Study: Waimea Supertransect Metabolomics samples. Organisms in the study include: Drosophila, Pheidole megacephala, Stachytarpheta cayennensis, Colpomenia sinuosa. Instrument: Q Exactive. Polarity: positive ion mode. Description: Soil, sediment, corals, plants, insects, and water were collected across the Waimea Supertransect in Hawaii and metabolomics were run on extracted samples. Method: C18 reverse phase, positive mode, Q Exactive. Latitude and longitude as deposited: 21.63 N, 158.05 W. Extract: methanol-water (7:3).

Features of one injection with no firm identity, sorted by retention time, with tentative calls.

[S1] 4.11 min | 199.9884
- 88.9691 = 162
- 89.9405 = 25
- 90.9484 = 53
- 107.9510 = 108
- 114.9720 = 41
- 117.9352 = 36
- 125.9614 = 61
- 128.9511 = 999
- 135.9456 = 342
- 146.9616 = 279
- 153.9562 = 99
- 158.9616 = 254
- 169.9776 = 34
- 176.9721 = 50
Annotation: Reads as inorganic or metal-containing ion. (p = 0.80)

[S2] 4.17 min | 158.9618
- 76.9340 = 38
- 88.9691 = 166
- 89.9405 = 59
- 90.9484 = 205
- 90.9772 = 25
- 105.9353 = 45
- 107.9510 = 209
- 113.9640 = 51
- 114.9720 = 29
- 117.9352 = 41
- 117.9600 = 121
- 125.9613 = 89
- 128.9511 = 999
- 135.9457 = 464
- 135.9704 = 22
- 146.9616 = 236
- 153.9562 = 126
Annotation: Reads as inorganic or metal-containing ion. (p = 0.80)

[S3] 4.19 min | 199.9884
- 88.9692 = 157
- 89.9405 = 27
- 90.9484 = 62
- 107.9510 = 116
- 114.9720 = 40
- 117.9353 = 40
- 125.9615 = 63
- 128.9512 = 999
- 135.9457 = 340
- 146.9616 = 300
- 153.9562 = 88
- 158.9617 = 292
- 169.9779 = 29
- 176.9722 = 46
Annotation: Reads as inorganic or metal-containing ion. (p = 0.80)

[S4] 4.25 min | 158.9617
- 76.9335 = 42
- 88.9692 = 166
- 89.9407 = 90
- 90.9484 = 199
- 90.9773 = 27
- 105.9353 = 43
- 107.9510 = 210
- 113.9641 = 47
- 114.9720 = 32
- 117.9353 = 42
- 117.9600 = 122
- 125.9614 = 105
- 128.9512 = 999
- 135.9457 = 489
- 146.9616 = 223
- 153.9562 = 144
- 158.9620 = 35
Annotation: Reads as inorganic or metal-containing ion. (p = 0.80)

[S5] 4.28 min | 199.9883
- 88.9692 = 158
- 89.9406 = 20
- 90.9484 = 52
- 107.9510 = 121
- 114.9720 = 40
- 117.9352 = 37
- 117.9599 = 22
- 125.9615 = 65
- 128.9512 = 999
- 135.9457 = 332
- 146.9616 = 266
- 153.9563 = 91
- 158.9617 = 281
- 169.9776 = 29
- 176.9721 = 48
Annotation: Reads as inorganic or metal-containing ion. (p = 0.80)

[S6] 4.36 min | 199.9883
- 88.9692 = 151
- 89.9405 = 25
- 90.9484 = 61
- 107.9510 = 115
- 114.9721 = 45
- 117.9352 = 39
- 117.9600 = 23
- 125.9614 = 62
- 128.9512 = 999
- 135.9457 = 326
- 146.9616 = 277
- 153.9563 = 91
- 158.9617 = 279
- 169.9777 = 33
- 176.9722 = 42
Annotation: Reads as inorganic or metal-containing ion. (p = 0.80)

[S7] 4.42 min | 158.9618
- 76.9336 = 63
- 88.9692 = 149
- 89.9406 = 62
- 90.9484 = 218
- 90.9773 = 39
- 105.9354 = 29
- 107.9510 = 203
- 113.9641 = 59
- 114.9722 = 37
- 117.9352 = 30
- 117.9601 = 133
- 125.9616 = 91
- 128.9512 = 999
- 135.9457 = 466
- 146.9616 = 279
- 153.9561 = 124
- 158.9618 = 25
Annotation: Reads as inorganic or metal-containing ion. (p = 0.80)

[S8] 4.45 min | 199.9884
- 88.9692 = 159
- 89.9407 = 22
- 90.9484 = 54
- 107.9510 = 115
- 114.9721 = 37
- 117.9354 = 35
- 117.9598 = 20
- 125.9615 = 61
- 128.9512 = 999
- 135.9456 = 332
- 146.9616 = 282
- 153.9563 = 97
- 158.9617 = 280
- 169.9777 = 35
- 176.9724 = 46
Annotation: Reads as inorganic or metal-containing ion. (p = 0.80)

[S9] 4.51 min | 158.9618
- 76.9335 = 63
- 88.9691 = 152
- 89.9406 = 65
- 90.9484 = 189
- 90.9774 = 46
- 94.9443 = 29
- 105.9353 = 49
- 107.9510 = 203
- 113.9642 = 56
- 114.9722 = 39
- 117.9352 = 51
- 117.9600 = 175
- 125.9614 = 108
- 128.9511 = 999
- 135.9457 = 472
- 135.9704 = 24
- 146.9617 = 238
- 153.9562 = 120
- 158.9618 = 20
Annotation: Reads as inorganic or metal-containing ion. (p = 0.80)

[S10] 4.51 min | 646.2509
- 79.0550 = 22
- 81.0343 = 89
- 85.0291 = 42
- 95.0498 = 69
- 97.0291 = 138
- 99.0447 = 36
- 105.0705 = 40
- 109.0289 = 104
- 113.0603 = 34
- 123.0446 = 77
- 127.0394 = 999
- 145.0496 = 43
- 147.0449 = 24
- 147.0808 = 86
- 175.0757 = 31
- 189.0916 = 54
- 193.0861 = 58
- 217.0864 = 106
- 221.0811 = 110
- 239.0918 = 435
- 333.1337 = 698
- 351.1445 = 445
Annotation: Ion formula probably C32H40NO13+. (p = 0.83).
Assigned peaks: 81.0343 C5H5O+; 85.0291 C4H5O2+; 95.0498 C6H7O+; 97.0291 C5H5O2+; 105.0705 C8H9+; 109.0289 C6H5O2+; 123.0446 C7H7O2+; 127.0394 C6H7O3+; 145.0496 C6H9O4+; 147.0808 C10H11O+; 189.0916 C12H13O2+; 193.0861 C11H13O3+; 217.0864 C13H13O3+; 221.0811 C12H13O4+; 239.0918 C12H15O5+; 333.1337 C18H21O6+; 351.1445 C18H23O7+

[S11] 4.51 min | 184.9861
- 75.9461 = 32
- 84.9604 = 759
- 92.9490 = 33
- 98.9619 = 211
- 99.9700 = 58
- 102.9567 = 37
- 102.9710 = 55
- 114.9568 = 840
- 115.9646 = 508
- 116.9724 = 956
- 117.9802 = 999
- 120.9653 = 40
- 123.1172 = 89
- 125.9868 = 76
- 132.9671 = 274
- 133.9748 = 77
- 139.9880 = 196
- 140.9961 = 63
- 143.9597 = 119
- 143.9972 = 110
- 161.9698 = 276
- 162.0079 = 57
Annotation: Reads as inorganic or metal-containing ion. (p = 0.80)

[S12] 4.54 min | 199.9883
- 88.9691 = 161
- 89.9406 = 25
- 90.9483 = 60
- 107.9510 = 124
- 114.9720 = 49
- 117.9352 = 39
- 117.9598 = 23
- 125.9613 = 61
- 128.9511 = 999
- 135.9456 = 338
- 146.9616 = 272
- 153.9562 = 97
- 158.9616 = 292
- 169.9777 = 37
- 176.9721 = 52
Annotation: Reads as inorganic or metal-containing ion. (p = 0.80)

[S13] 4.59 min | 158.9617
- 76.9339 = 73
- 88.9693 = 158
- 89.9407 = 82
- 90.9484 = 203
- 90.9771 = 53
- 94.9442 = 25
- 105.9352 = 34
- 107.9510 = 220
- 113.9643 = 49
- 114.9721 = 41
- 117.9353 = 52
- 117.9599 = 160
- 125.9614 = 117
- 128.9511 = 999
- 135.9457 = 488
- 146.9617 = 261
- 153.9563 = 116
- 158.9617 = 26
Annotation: Reads as inorganic or metal-containing ion. (p = 0.80)

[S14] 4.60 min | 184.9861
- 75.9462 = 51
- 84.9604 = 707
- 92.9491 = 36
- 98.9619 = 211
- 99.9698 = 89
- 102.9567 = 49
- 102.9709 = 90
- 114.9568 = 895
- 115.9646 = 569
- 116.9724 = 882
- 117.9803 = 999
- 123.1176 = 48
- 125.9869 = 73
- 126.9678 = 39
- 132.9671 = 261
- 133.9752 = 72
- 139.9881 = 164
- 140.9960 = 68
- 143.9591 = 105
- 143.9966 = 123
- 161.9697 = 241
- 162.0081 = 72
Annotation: Reads as inorganic or metal-containing ion. (p = 0.80)

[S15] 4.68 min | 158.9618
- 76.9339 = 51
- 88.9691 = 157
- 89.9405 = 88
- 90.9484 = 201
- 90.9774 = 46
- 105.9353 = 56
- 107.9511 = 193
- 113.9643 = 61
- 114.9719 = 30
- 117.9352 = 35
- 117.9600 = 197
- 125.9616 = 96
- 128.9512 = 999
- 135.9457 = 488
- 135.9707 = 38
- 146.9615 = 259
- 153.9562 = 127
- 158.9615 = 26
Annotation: Reads as inorganic or metal-containing ion. (p = 0.80)

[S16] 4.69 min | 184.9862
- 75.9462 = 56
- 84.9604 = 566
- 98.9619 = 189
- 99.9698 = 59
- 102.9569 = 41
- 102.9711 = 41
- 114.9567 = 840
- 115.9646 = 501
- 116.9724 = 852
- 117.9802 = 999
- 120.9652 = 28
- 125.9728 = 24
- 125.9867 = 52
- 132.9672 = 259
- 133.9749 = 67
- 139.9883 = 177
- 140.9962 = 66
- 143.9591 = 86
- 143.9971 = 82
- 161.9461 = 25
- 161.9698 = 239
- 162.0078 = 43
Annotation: Reads as inorganic or metal-containing ion. (p = 0.80)

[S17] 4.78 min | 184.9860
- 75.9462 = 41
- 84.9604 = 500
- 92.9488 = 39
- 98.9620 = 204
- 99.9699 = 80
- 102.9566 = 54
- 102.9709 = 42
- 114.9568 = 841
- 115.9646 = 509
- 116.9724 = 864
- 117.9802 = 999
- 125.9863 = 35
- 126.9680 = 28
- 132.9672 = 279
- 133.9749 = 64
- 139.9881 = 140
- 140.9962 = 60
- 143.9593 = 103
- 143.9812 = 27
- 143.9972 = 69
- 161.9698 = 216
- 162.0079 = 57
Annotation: Reads as inorganic or metal-containing ion. (p = 0.80)

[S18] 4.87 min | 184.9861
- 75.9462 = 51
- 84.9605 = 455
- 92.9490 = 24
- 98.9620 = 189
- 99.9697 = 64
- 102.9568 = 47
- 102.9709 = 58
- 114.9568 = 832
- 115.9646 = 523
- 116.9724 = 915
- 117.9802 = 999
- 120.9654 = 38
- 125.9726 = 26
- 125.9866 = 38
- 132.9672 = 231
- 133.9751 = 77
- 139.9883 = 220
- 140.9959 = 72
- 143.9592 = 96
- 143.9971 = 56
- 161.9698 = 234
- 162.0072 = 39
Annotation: Reads as inorganic or metal-containing ion. (p = 0.80)

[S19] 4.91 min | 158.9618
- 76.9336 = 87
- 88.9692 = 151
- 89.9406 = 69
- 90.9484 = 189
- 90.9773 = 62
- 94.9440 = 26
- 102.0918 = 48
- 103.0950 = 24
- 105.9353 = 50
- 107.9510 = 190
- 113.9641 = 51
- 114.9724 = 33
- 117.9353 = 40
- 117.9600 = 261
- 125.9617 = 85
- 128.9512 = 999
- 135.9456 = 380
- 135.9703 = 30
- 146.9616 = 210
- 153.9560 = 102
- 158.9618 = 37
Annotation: Reads as inorganic or metal-containing ion. (p = 0.80)

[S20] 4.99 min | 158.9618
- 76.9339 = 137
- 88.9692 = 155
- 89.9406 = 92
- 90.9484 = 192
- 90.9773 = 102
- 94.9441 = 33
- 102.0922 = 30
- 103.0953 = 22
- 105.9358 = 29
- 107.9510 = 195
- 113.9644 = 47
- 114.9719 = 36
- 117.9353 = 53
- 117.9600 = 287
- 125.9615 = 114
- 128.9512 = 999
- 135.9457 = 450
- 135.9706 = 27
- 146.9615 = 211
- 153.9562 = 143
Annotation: Reads as inorganic or metal-containing ion. (p = 0.80)

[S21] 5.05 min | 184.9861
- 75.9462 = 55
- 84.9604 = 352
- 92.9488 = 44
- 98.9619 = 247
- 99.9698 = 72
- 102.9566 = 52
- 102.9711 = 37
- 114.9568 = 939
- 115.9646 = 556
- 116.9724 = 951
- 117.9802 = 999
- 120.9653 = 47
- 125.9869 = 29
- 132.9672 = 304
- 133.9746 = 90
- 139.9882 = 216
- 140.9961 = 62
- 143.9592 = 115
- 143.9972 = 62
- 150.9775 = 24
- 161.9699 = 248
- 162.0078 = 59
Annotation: Reads as inorganic or metal-containing ion. (p = 0.80)

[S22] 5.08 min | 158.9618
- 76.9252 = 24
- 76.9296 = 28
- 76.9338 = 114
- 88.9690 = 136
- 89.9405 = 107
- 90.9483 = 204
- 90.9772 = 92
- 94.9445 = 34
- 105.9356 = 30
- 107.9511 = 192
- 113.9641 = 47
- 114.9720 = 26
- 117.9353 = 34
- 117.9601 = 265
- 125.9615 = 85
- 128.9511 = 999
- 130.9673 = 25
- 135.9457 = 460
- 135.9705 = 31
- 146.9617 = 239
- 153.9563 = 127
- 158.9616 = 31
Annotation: Reads as inorganic or metal-containing ion. (p = 0.80)
